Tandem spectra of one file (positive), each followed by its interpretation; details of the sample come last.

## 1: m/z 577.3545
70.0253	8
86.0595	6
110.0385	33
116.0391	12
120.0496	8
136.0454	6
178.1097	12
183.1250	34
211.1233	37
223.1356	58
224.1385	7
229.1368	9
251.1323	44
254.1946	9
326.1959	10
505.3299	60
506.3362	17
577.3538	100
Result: Low-mass fragments fit 86.0595 C4H8NO+. Retention 254 s.

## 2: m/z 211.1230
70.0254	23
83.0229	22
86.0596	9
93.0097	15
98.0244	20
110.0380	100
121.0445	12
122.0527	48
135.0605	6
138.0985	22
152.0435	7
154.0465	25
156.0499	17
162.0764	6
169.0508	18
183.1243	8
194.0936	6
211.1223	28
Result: No confident match or formula. Retention 255 s.

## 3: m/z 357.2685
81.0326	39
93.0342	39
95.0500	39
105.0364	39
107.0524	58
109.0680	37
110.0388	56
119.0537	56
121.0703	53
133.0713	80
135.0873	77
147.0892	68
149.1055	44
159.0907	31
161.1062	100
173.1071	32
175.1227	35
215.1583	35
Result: Low-mass fragments fit 93.0342 C6H5O+. Retention 255 s.

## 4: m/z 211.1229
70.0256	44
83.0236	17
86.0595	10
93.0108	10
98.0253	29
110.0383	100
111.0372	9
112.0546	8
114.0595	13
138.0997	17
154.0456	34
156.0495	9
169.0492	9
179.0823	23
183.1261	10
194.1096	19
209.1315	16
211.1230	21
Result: No confident match or formula. Retention 257 s.

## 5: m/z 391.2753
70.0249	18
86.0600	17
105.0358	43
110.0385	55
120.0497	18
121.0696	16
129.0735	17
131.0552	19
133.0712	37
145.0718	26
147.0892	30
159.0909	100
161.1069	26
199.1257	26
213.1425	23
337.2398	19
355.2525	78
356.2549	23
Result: Neutral losses: 2 H2O to 355.2525. Low-mass fragments fit 161.1069 C10H13N2+, 159.0909 C10H11N2+, 86.0600 C4H8NO+. Ranked ion formulas (unconfirmed): C18H39N4O3S+, score 0.46. Retention 259 s.

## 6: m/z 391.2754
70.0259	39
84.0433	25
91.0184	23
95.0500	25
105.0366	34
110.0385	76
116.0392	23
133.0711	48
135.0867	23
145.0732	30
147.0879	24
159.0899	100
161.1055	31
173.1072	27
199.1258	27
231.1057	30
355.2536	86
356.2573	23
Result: Neutral losses: 2 H2O to 355.2536. Low-mass fragments fit 173.1072 C11H13N2+. Retention 260 s.

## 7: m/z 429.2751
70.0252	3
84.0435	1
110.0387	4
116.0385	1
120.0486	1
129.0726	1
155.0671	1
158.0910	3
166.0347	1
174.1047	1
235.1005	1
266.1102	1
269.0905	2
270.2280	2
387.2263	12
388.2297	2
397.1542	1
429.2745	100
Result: Neutral losses: C3H6 to 387.2263. Retention 263 s.

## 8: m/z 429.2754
70.0252	1
84.0073	1	C3H2NO2+
84.0440	1	C4H6NO+
110.0384	3
116.0400	1
129.0735	1
140.0771	1
158.0912	1
235.0980	1
266.1077	1
269.0915	1
270.2281	1
302.1288	1
363.1671	1
387.2267	10	C22H31N2O4+
388.2301	3
397.1540	1
429.2751	100	C25H37N2O4+ (precursor)
Result: Best ion formula, uncertain: C25H37N2O4+. Retention 264 s.

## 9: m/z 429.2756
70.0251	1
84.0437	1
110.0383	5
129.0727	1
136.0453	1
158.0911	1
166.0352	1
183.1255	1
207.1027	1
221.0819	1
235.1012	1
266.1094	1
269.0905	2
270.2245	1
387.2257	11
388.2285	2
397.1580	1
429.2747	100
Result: Low-mass fragments fit 84.0437 C4H6NO+. Retention 266 s.

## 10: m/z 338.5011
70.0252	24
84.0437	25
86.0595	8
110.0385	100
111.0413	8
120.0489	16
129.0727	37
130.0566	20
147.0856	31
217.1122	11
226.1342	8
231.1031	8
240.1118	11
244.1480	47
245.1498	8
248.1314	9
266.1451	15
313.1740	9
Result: Low-mass fragments fit 86.0595 C4H8NO+, 84.0437 C4H6NO+. Retention 269 s.

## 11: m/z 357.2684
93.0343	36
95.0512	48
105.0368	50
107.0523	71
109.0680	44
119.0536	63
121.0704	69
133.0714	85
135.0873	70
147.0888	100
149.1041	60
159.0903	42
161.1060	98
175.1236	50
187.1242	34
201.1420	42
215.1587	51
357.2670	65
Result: Low-mass fragments fit 93.0343 C6H5O+. Retention 275 s.

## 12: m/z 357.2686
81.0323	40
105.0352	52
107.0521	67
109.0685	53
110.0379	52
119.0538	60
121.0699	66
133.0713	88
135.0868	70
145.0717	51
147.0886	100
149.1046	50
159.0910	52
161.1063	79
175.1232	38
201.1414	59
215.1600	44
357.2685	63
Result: No annotation. Retention 277 s.

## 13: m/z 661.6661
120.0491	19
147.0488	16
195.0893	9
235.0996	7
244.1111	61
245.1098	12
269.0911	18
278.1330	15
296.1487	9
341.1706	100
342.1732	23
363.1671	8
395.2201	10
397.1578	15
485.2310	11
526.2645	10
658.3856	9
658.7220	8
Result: No annotation. Retention 283 s.

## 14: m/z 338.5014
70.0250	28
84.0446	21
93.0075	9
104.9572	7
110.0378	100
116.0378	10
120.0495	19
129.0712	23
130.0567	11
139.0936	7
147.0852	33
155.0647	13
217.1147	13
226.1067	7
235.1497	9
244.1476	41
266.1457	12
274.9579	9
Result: Low-mass fragments fit 84.0446 C4H6NO+. Retention 307 s.

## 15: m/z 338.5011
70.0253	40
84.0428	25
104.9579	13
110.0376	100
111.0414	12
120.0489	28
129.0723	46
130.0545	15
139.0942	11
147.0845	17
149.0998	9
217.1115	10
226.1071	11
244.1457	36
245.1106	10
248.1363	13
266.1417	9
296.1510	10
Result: Not annotated. Retention 309 s.

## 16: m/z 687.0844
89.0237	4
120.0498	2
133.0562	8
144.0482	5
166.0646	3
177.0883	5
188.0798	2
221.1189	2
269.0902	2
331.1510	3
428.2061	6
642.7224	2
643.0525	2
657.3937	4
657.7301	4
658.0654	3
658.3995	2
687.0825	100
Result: Low-mass fragments fit 89.0237 C3H5O3+. Retention 311 s.

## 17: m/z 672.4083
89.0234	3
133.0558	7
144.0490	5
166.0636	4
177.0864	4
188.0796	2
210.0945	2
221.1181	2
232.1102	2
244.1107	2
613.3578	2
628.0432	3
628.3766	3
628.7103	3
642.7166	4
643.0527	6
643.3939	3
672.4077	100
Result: Low-mass fragments fit 89.0234 C3H5O3+. Retention 313 s.

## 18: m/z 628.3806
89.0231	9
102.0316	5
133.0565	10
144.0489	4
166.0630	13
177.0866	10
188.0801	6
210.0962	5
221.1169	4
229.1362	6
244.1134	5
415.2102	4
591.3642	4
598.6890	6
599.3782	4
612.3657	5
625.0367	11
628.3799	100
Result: Low-mass fragments fit 89.0231 C3H5O3+. Retention 316 s.

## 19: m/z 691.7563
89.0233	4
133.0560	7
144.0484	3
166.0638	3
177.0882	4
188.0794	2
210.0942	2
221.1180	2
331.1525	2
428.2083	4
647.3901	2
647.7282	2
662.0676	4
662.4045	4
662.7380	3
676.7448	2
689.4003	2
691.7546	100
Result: Low-mass fragments fit 89.0233 C3H5O3+. Retention 321 s.

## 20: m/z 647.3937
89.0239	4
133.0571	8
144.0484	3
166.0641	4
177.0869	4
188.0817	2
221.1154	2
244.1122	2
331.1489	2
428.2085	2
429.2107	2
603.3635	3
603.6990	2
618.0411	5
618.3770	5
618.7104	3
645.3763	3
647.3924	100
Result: Low-mass fragments fit 89.0239 C3H5O3+. Retention 326 s.

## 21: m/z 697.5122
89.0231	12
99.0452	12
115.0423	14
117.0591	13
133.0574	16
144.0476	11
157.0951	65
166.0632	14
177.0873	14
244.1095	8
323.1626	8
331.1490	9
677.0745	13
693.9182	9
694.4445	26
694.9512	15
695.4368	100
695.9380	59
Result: Low-mass fragments fit 89.0231 C3H5O3+. Retention 329 s.

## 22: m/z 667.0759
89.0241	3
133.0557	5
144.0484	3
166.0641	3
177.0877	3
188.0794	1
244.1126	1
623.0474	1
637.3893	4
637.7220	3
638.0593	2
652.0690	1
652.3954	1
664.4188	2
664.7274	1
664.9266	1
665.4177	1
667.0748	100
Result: Low-mass fragments fit 89.0241 C3H5O3+. Retention 333 s.

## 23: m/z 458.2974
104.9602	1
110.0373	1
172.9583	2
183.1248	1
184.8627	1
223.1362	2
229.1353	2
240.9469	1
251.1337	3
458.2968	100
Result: Best ion formula, uncertain: C20H44NO10+. The call may need more than this one scan. Retention 360 s.

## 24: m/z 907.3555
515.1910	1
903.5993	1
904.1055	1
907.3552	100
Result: Best ion formula, uncertain: C42H60NaO20+. This scan alone may not settle the call. Retention 394 s.

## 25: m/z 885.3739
91.0182	14
119.0539	100
377.0457	16
455.0948	10
495.1284	13
571.1630	13	C25H31O15+
649.2122	38	C31H37O15+
650.2156	16
689.2443	49
690.2457	19
729.2784	14	C30H49O20+
767.2916	67	C40H47O15+
768.2953	28
769.2966	8
807.3250	52	C36H55O20+
808.3263	20
809.3332	8
885.3733	89	C42H61O20+ (precursor)
Result: Best ion formula, uncertain: C42H61O20+. This ion alone may not settle the call. Retention 396 s.

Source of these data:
Organism: Paenibacillus
MS platform: impact HD
Study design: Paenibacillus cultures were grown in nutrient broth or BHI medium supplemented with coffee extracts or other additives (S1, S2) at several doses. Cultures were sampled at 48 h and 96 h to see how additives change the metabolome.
Time: 48 h
Medium: BHI
Material: bacterial culture extract
Study: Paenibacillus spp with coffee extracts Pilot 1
